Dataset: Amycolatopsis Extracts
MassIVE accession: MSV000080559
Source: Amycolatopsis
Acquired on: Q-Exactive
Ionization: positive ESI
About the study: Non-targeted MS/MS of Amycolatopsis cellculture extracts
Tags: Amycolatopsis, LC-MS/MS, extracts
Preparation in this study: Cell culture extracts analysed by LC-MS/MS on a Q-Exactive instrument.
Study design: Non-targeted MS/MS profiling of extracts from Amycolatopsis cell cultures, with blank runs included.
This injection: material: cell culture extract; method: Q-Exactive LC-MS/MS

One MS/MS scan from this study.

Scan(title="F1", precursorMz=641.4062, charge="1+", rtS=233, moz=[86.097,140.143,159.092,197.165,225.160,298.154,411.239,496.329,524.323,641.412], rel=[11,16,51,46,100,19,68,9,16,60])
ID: Fragments with one fitting formula: 159.092 C10H11N2+, 140.143 C9H18N+, 86.097 C5H12N+.
